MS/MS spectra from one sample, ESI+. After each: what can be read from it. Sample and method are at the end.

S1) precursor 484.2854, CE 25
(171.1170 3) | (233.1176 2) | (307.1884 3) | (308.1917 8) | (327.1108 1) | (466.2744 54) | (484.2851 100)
C32H38NO3+; most likely C32H37NO3 as [M+H]+. No structure assigned.
Annotated peaks: 484.2851 precursor; 466.2744 C32H36NO2+ (H2O lost); 233.1176 C14H17O3+; 171.1170 C13H15+
Chance of each structure for C32H37NO3 [M+H]+: CC(C)(C(=O)O)c1ccc(C(O)CCCN2CCC(=C(c3ccccc3)c3ccccc3)CC2)cc1 (0.36); Cc1cc(C(O)CCCN2CCC(=C(c3ccccc3)c3ccccc3)CC2)ccc1C(C)C(=O)O (0.03); none of these (0.61)

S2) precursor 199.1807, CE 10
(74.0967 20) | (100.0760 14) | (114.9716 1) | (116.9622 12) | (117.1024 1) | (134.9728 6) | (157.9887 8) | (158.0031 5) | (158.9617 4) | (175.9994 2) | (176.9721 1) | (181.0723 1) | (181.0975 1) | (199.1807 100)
Best ion formula, uncertain: C11H23N2O+.

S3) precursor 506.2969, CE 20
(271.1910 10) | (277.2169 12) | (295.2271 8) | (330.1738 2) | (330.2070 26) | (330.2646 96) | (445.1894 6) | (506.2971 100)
Best ion formula, uncertain: C24H44NO10+. A better scan would help confirm this.
Annotated peaks: 506.2971 precursor; 330.2646 C18H36NO4+ (C6H8O6 lost); 295.2271 C18H31O3+; 277.2169 C18H29O2+; 271.1910 C15H27O4+

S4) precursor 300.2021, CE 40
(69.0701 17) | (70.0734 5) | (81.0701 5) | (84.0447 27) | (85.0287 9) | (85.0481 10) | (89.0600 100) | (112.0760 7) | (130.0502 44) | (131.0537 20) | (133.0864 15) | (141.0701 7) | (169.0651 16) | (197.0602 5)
Best ion formula, uncertain: C12H30NO7+. The call may need more than this one scan.
Annotated peaks: 141.0701 C11H9+ (CH21NO7 lost); 133.0864 C6H13O3+ (C6H17NO4 lost); 89.0600 C4H9O2+; 85.0287 C4H5O2+; 81.0701 C6H9+; 69.0701 C5H9+

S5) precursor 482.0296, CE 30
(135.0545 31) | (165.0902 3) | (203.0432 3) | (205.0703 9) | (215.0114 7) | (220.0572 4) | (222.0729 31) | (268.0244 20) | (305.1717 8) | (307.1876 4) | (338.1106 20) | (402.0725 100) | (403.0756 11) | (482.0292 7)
C16H15F3N3O7S2+; most likely C16H14F3N3O7S2 as [M+H]+. No structure assigned. Likely class: Benzimidazoles. A better scan would help confirm this.
Annotated peaks: 482.0292 precursor; 402.0725 C16H15F3N3O4S+ (SO3 lost)
Chance of each structure for C16H14F3N3O7S2 [M+H]+: Cc1c(OCC(F)(F)F)ccnc1CS(=O)(=O)c1nc2ccc(OS(=O)(=O)O)cc2[nH]1 (in silico) (0.08); Cc1c(OCC(F)(F)F)ccnc1CS(=O)(=O)c1nc2c(OS(=O)(=O)O)cccc2[nH]1 (in silico) (0.03); none of these (0.89)

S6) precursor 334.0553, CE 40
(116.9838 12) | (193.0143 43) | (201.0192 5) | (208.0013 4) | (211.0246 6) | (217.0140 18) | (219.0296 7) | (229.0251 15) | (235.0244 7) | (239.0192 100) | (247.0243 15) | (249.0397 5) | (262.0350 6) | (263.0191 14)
Not annotated.

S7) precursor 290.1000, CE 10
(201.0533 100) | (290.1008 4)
Best ion formula, uncertain: C13H17NNaO5+.
Annotated peaks: 290.1008 precursor; 201.0533 C10H10NaO3+ (C3H7NO2 lost)

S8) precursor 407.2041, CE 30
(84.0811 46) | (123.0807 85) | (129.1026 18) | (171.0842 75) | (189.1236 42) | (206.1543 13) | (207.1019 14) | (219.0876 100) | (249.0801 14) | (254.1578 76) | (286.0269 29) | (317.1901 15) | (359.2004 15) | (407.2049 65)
C18H35N2O4S2+; most likely C18H34N2O4S2 as [M+H]+. No structure assigned. Likely class: Carboxylic acids and derivatives.
Annotated peaks: 407.2049 precursor; 359.2004 C17H31N2O4S+ (CH4S lost); 317.1901 C15H29N2O3S+ (C3H6OS lost); 254.1578 C14H24NOS+ (C4H11NO3S lost); 219.0876 C10H19OS2+ (C8H16N2O3 lost); 207.1019 C12H15O3+; 206.1543 C13H20NO+; 189.1236 C8H17N2O3+; 171.0842 C9H15OS+; 129.1026 C6H13N2O+; 123.0807 C8H11O+; 84.0811 C5H10N+
Chance of each structure for C18H34N2O4S2 [M+H]+: CSCCC(CCCCC(=O)NCCCCC(NC(C)=O)C(=O)O)SC (in silico) (0.12); none of these (0.88)

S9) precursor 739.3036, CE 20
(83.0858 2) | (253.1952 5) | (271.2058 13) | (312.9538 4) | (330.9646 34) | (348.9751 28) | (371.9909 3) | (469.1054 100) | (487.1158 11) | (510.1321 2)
Ranked ion formulas (unconfirmed): C33H47N4O15+ 0.15.

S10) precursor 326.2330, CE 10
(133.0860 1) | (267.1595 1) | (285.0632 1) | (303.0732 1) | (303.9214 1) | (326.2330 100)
Best ion formula, uncertain: C18H32NO4+.

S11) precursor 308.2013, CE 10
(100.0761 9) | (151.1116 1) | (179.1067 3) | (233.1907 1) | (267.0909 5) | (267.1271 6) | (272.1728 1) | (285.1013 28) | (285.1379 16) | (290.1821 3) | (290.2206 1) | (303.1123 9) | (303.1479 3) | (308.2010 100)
Composition C21H26NO+; not identified further. A better scan would help confirm this.

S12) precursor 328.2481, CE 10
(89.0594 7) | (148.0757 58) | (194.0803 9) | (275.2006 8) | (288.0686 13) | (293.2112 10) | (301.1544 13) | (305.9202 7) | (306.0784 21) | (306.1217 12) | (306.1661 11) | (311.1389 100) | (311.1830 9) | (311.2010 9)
Losses from the precursor: H2O + NH3 to 293.2112. By mass alone: 89.0594 C4H9O2+.

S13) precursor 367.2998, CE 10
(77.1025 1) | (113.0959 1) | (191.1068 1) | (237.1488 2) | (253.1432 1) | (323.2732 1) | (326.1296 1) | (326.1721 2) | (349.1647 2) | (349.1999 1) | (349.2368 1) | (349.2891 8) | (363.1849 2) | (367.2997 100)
Composition C26H39O+; not identified further. Possibly formed in the source.

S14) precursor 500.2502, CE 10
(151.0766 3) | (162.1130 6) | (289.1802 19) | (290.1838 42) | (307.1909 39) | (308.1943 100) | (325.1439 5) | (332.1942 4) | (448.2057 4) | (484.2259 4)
Composition C24H38NO10+; not identified further. A better scan would help confirm this.

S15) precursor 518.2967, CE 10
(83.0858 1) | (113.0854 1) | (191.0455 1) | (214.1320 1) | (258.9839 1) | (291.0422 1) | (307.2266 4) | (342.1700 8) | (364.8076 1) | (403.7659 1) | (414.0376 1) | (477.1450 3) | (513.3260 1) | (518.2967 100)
By mass alone: 83.0858 C6H11+.

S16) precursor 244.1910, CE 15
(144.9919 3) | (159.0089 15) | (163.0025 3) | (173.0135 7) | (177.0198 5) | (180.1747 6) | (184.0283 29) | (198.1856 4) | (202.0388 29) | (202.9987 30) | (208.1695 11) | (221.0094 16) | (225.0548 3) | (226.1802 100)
C13H26NO3+; most likely C13H25NO3 as [M+H]+. No structure assigned.

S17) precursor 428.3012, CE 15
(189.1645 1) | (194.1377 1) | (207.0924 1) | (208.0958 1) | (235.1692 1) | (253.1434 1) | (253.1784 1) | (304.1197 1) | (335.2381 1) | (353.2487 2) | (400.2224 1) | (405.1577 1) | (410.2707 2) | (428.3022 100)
Best ion formula, uncertain: C23H42NO6+. A better scan would help confirm this.

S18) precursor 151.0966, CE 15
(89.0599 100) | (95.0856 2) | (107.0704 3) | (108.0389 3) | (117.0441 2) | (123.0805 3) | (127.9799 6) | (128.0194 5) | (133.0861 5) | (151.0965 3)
[M+H]+ of C6H14O4, probably Triethylene glycol, OCCOCCOCCO. Likely class: Organooxygen compounds.
Annotated peaks: 151.0965 precursor; 133.0861 C6H13O3+ (H2O lost); 89.0599 C4H9O2+ from *CCOCCO
Chance of each structure for C6H14O4 [M+H]+: Triethylene glycol, OCCOCCOCCO (0.78); none of these (0.22)

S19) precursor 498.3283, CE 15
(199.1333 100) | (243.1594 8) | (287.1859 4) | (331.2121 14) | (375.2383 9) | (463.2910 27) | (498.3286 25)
Best ion formula, uncertain: C23H48NO10+.
Annotated peaks: 498.3286 precursor; 463.2910 C23H43O9+ (H2O + NH3 lost); 243.1594 C13H23O4+; 199.1333 C11H19O3+

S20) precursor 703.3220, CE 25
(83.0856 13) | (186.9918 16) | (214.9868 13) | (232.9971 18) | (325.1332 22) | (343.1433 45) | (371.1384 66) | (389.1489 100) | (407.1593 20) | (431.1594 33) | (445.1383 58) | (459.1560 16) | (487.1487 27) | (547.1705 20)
By mass alone: 83.0856 C6H11+. Ranked ion formulas (unconfirmed): C35H53NaO11P+ 0.10.

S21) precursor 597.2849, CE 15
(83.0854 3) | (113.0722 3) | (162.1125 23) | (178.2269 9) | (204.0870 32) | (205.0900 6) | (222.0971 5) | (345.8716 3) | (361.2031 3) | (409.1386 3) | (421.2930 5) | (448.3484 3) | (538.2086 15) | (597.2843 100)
By mass alone: 162.1125 C7H16NO3+, 83.0854 C6H11+.

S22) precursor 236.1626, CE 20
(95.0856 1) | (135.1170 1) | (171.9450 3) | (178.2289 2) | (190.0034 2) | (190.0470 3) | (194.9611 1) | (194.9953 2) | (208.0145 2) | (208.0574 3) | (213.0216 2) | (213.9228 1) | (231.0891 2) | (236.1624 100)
By mass alone: 95.0856 C7H11+.

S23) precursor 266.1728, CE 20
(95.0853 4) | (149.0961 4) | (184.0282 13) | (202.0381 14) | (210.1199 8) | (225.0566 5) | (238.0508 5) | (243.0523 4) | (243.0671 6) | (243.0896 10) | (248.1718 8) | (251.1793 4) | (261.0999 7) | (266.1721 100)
Composition C13H25NNaO3+; not identified further. Another ion of the same compound would help confirm this.

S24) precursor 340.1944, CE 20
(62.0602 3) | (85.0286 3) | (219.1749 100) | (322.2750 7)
Best ion formula, uncertain: C18H30NO3S+.
Annotated peaks: 219.1749 C15H23O+ (C3H7NO2S lost)

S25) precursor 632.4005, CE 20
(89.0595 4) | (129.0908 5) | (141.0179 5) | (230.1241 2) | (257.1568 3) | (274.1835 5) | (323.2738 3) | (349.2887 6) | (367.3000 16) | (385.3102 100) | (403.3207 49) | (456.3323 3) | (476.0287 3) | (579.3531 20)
C32H58NO11+; most likely C32H54O11 as [M+NH4]+. No structure assigned. Much of the strong signal is not assigned to this ion.

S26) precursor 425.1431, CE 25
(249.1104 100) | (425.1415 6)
Best ion formula, uncertain: C18H26NaO10+.
Annotated peaks: 425.1415 precursor; 249.1104 C12H18NaO4+ (C6H8O6 lost)

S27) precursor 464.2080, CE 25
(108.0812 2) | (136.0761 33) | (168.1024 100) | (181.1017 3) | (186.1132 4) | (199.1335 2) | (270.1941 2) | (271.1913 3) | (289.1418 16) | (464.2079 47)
By mass alone: 168.1024 C9H14NO2+, 136.0761 C8H10NO+. Commonly read as 136.0761 (tyrosine immonium), though other structures fit.

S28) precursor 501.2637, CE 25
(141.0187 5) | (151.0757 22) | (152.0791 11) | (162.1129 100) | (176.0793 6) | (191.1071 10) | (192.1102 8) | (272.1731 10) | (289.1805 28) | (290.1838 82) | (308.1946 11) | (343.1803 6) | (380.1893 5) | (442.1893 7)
By mass alone: 162.1129 C7H16NO3+, 151.0757 C9H11O2+. Ranked ion formulas (unconfirmed): C24H41N2O7S+ 0.15.

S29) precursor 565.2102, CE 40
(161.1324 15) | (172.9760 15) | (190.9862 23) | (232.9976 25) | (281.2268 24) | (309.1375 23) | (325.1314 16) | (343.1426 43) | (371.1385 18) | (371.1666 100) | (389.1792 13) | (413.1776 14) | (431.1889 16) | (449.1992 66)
Losses from the precursor: C6H8O6 to 389.1792. By mass alone: 161.1324 C12H17+.

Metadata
Species named by the depositors: Homo sapiens
Dataset: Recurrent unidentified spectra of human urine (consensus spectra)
